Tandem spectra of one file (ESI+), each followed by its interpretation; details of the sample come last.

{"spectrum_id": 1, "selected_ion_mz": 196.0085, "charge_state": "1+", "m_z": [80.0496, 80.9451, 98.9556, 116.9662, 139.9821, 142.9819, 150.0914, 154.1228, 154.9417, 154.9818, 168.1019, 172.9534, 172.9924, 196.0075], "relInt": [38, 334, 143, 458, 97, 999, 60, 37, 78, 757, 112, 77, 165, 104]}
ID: Likely inorganic or metal-containing ion. Observed at 104 s.

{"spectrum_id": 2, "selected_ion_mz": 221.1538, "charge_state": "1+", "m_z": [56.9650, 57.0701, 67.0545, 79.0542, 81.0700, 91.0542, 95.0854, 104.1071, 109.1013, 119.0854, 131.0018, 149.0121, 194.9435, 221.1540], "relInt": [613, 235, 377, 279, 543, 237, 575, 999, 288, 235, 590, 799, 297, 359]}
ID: By mass alone: 119.0854 C9H11+, 109.1013 C8H13+, 95.0854 C7H11+, 91.0542 C7H7+, 81.0700 C6H9+, 79.0542 C6H7+, 67.0545 C5H7+, 57.0701 C4H9+. Formula: undetermined. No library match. Observed at 107 s.

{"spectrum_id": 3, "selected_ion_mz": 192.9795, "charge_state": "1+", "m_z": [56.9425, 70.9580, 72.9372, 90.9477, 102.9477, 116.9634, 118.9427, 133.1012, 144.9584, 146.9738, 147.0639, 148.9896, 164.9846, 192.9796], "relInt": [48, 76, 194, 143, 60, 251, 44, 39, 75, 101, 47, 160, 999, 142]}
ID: Likely inorganic or metal-containing ion. Observed at 108 s.

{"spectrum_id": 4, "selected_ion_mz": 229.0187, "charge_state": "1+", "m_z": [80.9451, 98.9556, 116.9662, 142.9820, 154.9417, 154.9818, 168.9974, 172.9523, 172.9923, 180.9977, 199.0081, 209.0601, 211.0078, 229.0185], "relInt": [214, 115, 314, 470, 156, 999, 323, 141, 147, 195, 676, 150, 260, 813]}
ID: Losses from the precursor: H2O to 211.0078, CH2O to 199.0081, C2H4O2 to 168.9974. Formula: undetermined. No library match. Observed at 114 s.

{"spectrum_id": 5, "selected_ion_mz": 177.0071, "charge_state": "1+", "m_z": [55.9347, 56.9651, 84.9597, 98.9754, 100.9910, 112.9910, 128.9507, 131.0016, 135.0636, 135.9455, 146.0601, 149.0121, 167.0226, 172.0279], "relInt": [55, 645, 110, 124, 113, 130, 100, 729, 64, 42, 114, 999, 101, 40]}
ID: Reads as calcium adduct ion (CaC4H9O5+). Observed at 114 s.

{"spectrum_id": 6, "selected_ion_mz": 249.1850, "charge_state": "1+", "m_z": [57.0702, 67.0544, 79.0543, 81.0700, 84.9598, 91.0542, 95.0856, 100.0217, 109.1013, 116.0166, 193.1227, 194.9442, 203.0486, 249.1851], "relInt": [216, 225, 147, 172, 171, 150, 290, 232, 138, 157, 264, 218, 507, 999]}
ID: Losses from the precursor: C4H8 to 193.1227. Assigned ions: 193.1227 C12H17O2+, 95.0856 C7H11+, 91.0542 C7H7+, 81.0700 C6H9+, 67.0544 C5H7+, 57.0702 C4H9+. Ion C16H25O2+, likely [M+H]+ of C16H24O2; structure open. Observed at 115 s.

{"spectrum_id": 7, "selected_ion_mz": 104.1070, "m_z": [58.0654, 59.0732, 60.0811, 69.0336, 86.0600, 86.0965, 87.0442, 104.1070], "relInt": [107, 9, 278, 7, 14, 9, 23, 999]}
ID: Losses from the precursor: C2H6O to 58.0654. Assigned ions: 60.0811 C3H10N+, 58.0654 C3H8N+. Likely Choline, C[N+](C)(C)CCO (C5H14NO, [M]+). Observed at 116 s.
Ranked candidates for C5H14NO [M]+: 0.77 Choline, C[N+](C)(C)CCO; 0.23 other

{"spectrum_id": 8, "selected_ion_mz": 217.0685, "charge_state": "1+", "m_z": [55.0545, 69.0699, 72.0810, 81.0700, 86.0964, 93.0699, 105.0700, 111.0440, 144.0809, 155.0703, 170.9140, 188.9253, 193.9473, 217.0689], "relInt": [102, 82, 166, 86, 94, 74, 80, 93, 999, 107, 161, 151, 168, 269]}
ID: Best ion formula, uncertain: C7H14NaO6+. The call may need more than this one scan. Much of the strong signal is not assigned to this ion. Observed at 121 s.

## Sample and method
Organism: Mus musculus
MS platform: Q Exactive
Time: 12 days post infection
Method: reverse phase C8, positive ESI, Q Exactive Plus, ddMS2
Health: healthy
Material: large intestine tissue
Treatment: uninfected control
Setting: 2.5 cm from anus
Title: Mice GIMap Large-Intestine Positive
